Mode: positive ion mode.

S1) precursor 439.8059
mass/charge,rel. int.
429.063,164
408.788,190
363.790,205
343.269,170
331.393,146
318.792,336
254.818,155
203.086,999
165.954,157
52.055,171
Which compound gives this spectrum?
Reads as inorganic or metal-containing ion. A better scan would help confirm this. RT 182 s. Energy setting: 21.

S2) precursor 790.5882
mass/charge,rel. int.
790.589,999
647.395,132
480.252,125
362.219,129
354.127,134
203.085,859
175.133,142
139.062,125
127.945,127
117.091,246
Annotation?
Ion formula C39H84NO14+; adduct and structure open. A better scan would help confirm this. RT 183 s. Energy setting: 21.

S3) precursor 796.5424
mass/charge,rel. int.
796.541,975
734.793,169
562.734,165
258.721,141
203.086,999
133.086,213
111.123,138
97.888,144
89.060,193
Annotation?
Unassigned. RT 184 s. Energy setting: 21.

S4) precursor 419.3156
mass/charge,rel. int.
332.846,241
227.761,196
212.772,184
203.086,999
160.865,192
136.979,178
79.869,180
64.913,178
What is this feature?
Likely formula C26H42O4 ([M+H]+, ion C26H43O4+). Some main peaks are unassigned, so the spectrum may be mixed. RT 184 s. Energy setting: 21.

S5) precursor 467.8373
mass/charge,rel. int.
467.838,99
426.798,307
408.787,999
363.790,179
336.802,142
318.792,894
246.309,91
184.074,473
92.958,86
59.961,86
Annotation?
Reads as inorganic or metal-containing ion. RT 185 s. Energy setting: 21.

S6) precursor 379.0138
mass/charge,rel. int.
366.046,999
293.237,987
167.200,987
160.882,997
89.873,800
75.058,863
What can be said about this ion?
Reads as inorganic or metal-containing ion. A better scan would help confirm this. RT 186 s. Energy setting: 21.

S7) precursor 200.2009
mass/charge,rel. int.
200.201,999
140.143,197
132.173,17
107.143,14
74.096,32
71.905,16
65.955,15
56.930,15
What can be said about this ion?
No confident match or formula. RT 186 s. Energy setting: 21.

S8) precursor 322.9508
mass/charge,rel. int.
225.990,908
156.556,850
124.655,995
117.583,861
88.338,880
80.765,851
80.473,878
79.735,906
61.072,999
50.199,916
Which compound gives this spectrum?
Reads as inorganic or metal-containing ion. A better scan would help confirm this. RT 186 s. Energy setting: 21.

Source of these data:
Source: Homo sapiens; human cytomegalovirus
Mass spectrometer: Thermo Orbitrap Exploris 240
Preparation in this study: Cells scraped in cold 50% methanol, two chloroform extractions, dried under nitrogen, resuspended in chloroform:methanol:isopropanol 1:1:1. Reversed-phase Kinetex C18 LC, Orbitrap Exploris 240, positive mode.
Run details: method: positive mode, reversed phase C18; material: cultured primary fibroblast cells; time: 72 hours post infection; treatment: HCMV infection with phosphonoacetic acid; dose: 100 ug/mL; strain: primary human foreskin fibroblasts (HFF)
Dataset: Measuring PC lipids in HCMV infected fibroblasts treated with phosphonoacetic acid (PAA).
